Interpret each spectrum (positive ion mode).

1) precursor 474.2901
114.0646[11%] C4H8N3O+; 116.0669[14%]; 118.0861[27%] C5H12NO2+; 120.0794[12%] C8H10N+; 125.0739[10%]; 129.1018[21%] C6H13N2O+; 131.0801[15%] C5H11N2O2+; 136.0737[10%]; 144.0655[11%] C6H10NO3+; 158.0549[9%] C5H8N3O3+; 159.0770[53%] C6H11N2O3+; 171.1492[100%] C9H19N2O+; 173.1277[17%] C8H17N2O2+; 175.1063[60%] C7H15N2O3+; 176.1104[14%]; 179.1119[10%] C5H15N4O3+; 183.0742[10%]; 184.0754[9%] C12H10NO+; 192.0723[13%]; 192.0955[11%] C6H14N3O4+; 199.1071[10%] C9H15N2O3+; 199.1415[67%]; 201.1230[30%] C9H17N2O3+; 215.1421[11%] C15H19O+; 216.0982[11%] C8H14N3O4+; 225.0956[15%]; 230.1511[20%]; 240.1335[21%] C11H18N3O3+; 242.1089[15%] C5H16N5O6+; 246.1093[10%]; 276.1539[55%] C11H22N3O5+; 277.1606[10%] C13H25O6+; 315.1253[10%] C12H19N4O6+; 357.2014[14%] C17H29N2O6+; 384.2044[9%]; 456.2501[11%]
Annotation: Ion C21H40N5O7+, likely [M+H]+ of C21H39N5O7; structure open. A better scan would help confirm this. Eluted at 3.2 min.
Ranked candidates for C21H39N5O7 [M+H]+: 0.11 CC(C)C(N)C(=O)NC(C(=O)NC(C(=O)NCC(=O)NC(C(=O)O)C(C)C)C(C)O)C(C)C (in silico); 0.06 CC(C)C(N)C(=O)NC(C(=O)NCC(=O)NC(C(=O)NC(C(=O)O)C(C)C)C(C)O)C(C)C (in silico); 0.83 something else

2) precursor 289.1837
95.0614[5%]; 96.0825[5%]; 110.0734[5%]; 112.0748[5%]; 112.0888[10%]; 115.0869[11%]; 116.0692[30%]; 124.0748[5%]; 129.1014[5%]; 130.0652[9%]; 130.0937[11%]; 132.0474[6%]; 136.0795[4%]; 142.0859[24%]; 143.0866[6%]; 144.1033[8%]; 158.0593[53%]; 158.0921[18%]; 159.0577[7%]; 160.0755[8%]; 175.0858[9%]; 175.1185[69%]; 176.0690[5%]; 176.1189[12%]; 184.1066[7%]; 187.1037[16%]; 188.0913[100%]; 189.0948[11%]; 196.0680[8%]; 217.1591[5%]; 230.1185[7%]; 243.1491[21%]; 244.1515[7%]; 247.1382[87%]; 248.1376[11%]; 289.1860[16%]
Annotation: Mass differences fit C3H6 to 247.1382. Fragments with one fitting formula: 116.0692 C5H10NO2+. Eluted at 3.2 min.

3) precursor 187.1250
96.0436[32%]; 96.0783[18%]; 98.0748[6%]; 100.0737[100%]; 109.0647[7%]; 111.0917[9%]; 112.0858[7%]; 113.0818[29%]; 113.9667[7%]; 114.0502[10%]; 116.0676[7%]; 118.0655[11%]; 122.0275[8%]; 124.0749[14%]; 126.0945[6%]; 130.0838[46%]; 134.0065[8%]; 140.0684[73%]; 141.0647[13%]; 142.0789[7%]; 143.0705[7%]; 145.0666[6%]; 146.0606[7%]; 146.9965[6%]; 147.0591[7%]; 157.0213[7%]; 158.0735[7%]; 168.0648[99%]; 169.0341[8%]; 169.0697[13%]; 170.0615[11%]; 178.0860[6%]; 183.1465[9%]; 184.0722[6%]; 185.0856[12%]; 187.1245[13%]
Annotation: Fragments with one fitting formula: 111.0917 C6H11N2+. Eluted at 3.4 min.

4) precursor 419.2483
98.0575[9%]; 98.0968[4%] C6H12N+; 116.0691[72%] C5H10NO2+; 117.0732[4%]; 120.0814[8%] C8H10N+; 128.1086[4%]; 132.1017[15%] C6H14NO2+; 136.0706[6%] C3H10N3O3+; 143.0803[41%] C6H11N2O2+; 144.1013[12%] C7H14NO2+; 155.1189[10%] C8H15N2O+; 159.0827[5%]; 161.0915[71%] C6H13N2O3+; 167.0886[6%]; 171.0762[100%] C7H11N2O3+; 172.0747[11%] C11H10NO+; 173.0799[4%]; 173.1271[54%] C8H17N2O2+; 183.1099[10%]; 187.0845[4%] C11H11N2O+; 188.0442[7%] C9H6N3O2+; 189.0875[50%] C7H13N2O4+; 190.0909[6%]; 198.1079[5%] C5H16N3O5+; 201.1273[20%] C14H17O+; 224.1386[7%] C11H18N3O2+; 225.1196[5%] C6H17N4O5+; 231.1679[53%] C11H23N2O3+; 232.1750[5%]; 237.0983[4%] C9H17O7+; 242.1473[16%] C11H20N3O3+; 255.1181[6%] C8H19N2O7+; 262.1170[5%]; 270.1405[21%]; 308.1028[5%]; 337.1727[7%]
Annotation: Tentatively CC(C)CC(NC(=O)C(NC(=O)C(NC(=O)C(N)CO)C(C)O)C(C)C)C(=O)O or a related isomer (C18H34N4O7, [M+H]+). Eluted at 3.4 min.
Ranked candidates for C18H34N4O7 [M+H]+: 0.11 CC(C)CC(NC(=O)C(NC(=O)C(NC(=O)C(N)CO)C(C)O)C(C)C)C(=O)O; 0.04 CCC(C)C(NC(=O)C(NC(=O)C(NC(=O)C(N)CO)C(C)O)C(C)C)C(=O)O (in silico); 0.85 something else

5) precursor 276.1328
114.0692[5%]; 117.0686[3%]; 118.0597[3%]; 119.0698[3%]; 120.0813[4%]; 130.0650[5%] C9H8N+; 130.0831[3%]; 131.0608[4%]; 132.0782[11%]; 138.0523[3%]; 143.0699[3%]; 144.0544[3%]; 144.0770[13%] C5H10N3O2+; 146.0147[3%]; 146.0580[46%] C9H8NO+; 147.0623[5%]; 153.0069[4%]; 155.0815[3%]; 158.0071[4%]; 159.0891[11%]; 168.0696[3%]; 170.0495[5%]; 174.1104[3%]; 175.1153[8%]; 185.9895[3%]; 188.0694[100%] C11H10NO2+; 189.0734[15%]; 190.0657[3%]; 190.9637[3%]; 205.0990[7%]; 208.9798[3%]; 209.1122[3%]; 215.0814[3%]; 226.9662[4%]; 230.0888[3%]; 253.0933[3%]
Annotation: Tentatively Alanyl-tryptophan, CC(N)C(=O)NC(Cc1c[nH]c2ccccc12)C(=O)O or a related isomer (C14H17N3O3, [M+H]+). Likely class: Carboxylic acids and derivatives. Eluted at 3.5 min.
Ranked candidates for C14H17N3O3 [M+H]+: 0.39 Alanyl-tryptophan, CC(N)C(=O)NC(Cc1c[nH]c2ccccc12)C(=O)O; 0.61 something else

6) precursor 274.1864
110.0706[10%] C5H8N3+; 112.0338[4%]; 112.0817[7%]; 114.1025[8%] C5H12N3+; 116.0682[22%]; 120.0823[6%]; 128.1035[5%]; 129.1013[15%] C6H13N2O+; 130.0854[12%] C6H12NO2+; 136.0737[5%]; 140.1060[5%] C8H14NO+; 142.0958[15%] C6H12N3O+; 144.0709[5%]; 156.0785[4%]; 157.1008[5%]; 158.0595[7%]; 158.0913[22%] C6H12N3O2+; 159.0898[5%] C10H11N2+; 175.1182[100%] C6H15N4O2+; 176.1165[11%] C10H14N3+; 185.1022[7%] C7H13N4O2+; 188.0709[7%]; 194.1251[4%] C5H16N5O3+; 197.1254[4%]; 203.1035[9%]; 212.1118[5%] C8H14N5O2+; 212.1333[7%]; 213.1219[6%] C10H17N2O3+; 215.1342[7%]; 230.1330[6%]; 235.1189[4%]; 239.1499[8%] C11H19N4O2+; 245.1643[4%]; 257.1543[6%]; 272.1763[6%]; 274.1884[36%] C11H24N5O3+ (precursor)
Annotation: Tentatively Valylarginine, CC(C)C(N)C(=O)NC(CCCNC(=N)N)C(=O)O or a related isomer (C11H23N5O3, [M+H]+). Likely class: Carboxylic acids and derivatives. Eluted at 3.6 min.
Ranked candidates for C11H23N5O3 [M+H]+: 0.23 Valylarginine, CC(C)C(N)C(=O)NC(CCCNC(=N)N)C(=O)O; 0.77 something else

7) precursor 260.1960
102.0380[9%]; 102.0518[17%]; 110.0665[9%]; 112.0875[11%] C5H10N3+; 112.1122[6%] C7H14N+; 114.0625[22%]; 115.0646[7%]; 116.0685[9%] C5H10NO2+; 120.0651[18%] C4H10NO3+; 123.0822[7%]; 129.1020[31%] C6H13N2O+; 130.0509[8%] C5H8NO3+; 130.0849[100%] C6H12NO2+; 131.0866[9%]; 132.0597[7%]; 136.0786[11%]; 138.0877[9%] C3H12N3O3+; 142.0885[8%]; 147.1126[46%] C6H15N2O2+; 152.0772[10%]; 155.0793[7%]; 156.0686[7%]; 158.0894[8%]; 161.0769[7%]; 162.1169[12%]; 175.1192[30%]; 176.1028[10%] C6H14N3O3+; 180.1015[6%]; 183.0839[12%]; 183.1096[7%]; 195.0843[6%]; 209.1039[9%]; 210.1113[8%]; 228.1215[8%]; 229.1175[8%]; 244.1675[8%]
Annotation: Ion formula probably C12H26N3O3+. The call may need more than this one scan. Eluted at 3.6 min.

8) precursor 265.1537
103.0513[14%] C3H7N2O2+; 108.0771[33%]; 110.0629[14%]; 112.0857[14%]; 114.0651[25%]; 116.0735[10%]; 120.0541[14%]; 120.0787[100%] C8H10N+; 121.0861[12%] C5H13O3+; 122.0704[9%]; 129.1004[21%] C6H13N2O+; 130.0858[14%] C6H12NO2+; 131.0682[10%] C6H11O3+; 136.0761[36%] C8H10NO+; 137.0716[10%] C7H9N2O+; 140.0707[9%] C7H10NO2+; 144.1011[12%] C7H14NO2+; 150.0541[13%] C8H8NO2+; 155.1226[9%]; 156.0773[9%]; 158.0948[13%] C11H12N+; 164.0857[9%]; 165.1008[10%] C9H13N2O+; 166.0610[13%]; 166.0882[19%]; 168.0654[21%] C8H10NO3+; 168.1081[10%]; 175.1143[17%]; 178.1218[45%] C11H16NO+; 193.1685[16%] C12H21N2+; 196.1346[27%] C11H18NO2+; 220.1091[9%]; 221.1243[9%]; 221.1670[44%]; 224.1302[52%]; 255.1470[9%]
Annotation: Composition C14H21N2O3+; not identified further. Likely class: Carboxylic acids and derivatives. A better scan would help confirm this. Eluted at 3.6 min.

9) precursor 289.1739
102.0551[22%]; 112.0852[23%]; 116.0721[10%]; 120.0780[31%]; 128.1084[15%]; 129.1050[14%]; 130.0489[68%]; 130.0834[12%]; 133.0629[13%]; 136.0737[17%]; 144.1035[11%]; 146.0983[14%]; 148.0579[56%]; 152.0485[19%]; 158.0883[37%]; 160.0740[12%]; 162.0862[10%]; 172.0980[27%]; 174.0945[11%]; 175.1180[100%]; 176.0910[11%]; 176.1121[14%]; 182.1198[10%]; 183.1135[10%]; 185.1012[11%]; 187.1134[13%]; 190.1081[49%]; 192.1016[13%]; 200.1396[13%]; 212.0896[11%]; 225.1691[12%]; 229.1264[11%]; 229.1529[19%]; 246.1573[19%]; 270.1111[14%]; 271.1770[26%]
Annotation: Mass differences fit C2H4O2 to 229.1529. Fragments with one fitting formula: 102.0551 C4H8NO2+. Eluted at 3.7 min.

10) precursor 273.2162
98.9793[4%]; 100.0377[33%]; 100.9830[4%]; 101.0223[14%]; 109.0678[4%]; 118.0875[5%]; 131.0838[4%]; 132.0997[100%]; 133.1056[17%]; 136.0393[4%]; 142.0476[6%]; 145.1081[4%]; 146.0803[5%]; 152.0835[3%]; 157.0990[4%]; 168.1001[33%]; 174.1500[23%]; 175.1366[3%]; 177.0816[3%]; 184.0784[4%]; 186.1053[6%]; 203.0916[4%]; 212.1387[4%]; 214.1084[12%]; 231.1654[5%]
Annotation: Tentative formulas, best first: C14H29N2O3+, score 0.36. Fragments with one fitting formula: 174.1500 C9H20NO2+, 146.0803 C6H12NO3+. Eluted at 4.1 min.

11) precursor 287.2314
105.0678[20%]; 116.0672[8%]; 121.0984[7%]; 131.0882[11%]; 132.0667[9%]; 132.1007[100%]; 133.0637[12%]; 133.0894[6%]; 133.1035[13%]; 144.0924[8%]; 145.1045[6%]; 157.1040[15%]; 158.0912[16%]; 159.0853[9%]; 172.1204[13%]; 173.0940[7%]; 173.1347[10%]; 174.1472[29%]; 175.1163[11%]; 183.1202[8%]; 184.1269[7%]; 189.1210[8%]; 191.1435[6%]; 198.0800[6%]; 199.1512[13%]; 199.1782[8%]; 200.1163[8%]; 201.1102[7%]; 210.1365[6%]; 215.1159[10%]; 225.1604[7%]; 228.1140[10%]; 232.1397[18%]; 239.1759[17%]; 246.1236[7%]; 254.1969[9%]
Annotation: Tentative formulas, best first: C15H31N2O3+, score 0.39. Eluted at 4.3 min.

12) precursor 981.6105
319.2426[5%] C24H31+; 337.2496[24%]; 338.2563[6%]; 397.2717[3%]; 412.2829[100%]; 413.2879[31%]; 414.2831[7%]; 426.2978[7%]; 430.2953[72%]; 431.2994[19%]; 432.3007[5%]; 444.3047[4%]; 448.3051[27%]; 449.3112[9%]; 462.2678[42%]; 463.2708[11%]; 464.2797[46%]; 465.2847[12%]; 466.2391[4%]; 466.3134[40%]; 467.3186[11%]; 480.2770[14%]; 480.3324[3%]; 481.2867[5%]; 482.2890[11%]; 483.3015[4%]; 488.2979[14%]; 489.3028[4%]; 498.2892[7%] C22H44NO11+; 499.2891[2%]; 500.2977[9%]; 501.3042[4%]; 504.2749[2%]; 516.3040[2%]; 522.2900[7%]; 523.2802[3%]
Annotation: Ion formula probably C53H86N2NaO13+. This ion alone may not settle the call. Eluted at 4.8 min.

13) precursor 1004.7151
132.1011[9%] C6H14NO2+; 184.0711[16%] C7H10N3O3+; 189.1212[6%] C8H17N2O3+; 337.2507[10%]; 394.2725[67%]; 395.2754[18%]; 399.3291[6%]; 400.3212[6%] C26H42NO2+; 412.2823[55%]; 413.2806[18%]; 414.3004[29%] C26H40NO3+; 415.3023[13%]; 418.3355[5%]; 430.2911[11%]; 432.3078[17%]; 433.3156[5%]; 448.2973[7%]; 457.3258[6%]; 472.3034[7%]; 518.3211[8%]; 525.3674[39%]; 526.3674[10%]; 534.3192[9%]; 538.2791[5%]; 543.3770[82%]; 544.3831[28%]; 545.3923[7%]; 552.3316[14%]; 561.2708[5%] C30H41O10+; 561.3879[74%] C32H53N2O6+; 562.3925[30%]; 563.3923[5%]; 579.3979[100%]; 580.4017[32%]; 581.4034[6%]; 601.3766[11%]
Annotation: Ion C56H98N3O12+, likely [2M+NH4]+ of C28H47NO6; structure open. This ion alone may not settle the call. Eluted at 5.0 min.

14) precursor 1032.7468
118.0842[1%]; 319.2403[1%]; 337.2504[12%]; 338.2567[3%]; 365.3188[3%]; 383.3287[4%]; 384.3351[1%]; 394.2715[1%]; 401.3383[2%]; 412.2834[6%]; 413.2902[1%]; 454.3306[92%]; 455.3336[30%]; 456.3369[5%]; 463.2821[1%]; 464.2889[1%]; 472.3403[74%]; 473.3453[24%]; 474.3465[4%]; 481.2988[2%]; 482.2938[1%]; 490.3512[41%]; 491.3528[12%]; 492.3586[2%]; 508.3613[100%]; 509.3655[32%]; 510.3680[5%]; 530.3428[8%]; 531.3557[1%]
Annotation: Tentatively Val-CA, CC(C)C(NC(=O)CCC(C)C1CCC2C3C(O)CC4CC(O)CCC4(C)C3CC(O)C12C)C(=O)O or a related isomer (C29H49NO6, [2M+NH4]+). Likely class: Steroids and steroid derivatives. This ion alone may not settle the call. Eluted at 5.3 min.

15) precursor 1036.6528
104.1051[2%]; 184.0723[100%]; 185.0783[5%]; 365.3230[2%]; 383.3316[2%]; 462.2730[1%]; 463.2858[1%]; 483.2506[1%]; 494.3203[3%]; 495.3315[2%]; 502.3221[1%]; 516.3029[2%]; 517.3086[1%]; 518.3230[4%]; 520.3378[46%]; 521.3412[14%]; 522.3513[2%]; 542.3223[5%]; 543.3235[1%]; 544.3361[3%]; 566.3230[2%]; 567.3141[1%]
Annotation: Ion formula probably C52H97N2O14P2+. The selected precursor is its M+1 isotope peak. Eluted at 5.7 min.

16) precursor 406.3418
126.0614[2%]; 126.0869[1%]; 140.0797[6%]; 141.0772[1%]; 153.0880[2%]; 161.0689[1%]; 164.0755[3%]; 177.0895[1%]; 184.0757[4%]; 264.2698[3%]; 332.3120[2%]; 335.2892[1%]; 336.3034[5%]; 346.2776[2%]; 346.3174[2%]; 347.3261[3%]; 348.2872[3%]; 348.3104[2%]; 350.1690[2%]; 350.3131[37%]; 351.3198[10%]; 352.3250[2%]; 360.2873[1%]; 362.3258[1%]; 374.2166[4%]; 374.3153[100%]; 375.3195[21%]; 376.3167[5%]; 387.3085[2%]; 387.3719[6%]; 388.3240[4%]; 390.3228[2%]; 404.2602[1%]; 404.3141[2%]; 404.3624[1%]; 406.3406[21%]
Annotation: Tentative formulas, best first: C24H44N3O2+, score 0.29. Mass differences fit CH4O to 374.3153. Eluted at 6.6 min.

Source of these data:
Source given for the study: animalia
Mass spectrometer: maXis
Preparation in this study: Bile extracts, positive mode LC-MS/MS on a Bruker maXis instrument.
Sample: material: bile; method: positive mode LC-MS/MS, maXis
Title: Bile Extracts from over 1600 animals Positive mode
Keywords: Bile Acids, Animals, Bile Salts
Repository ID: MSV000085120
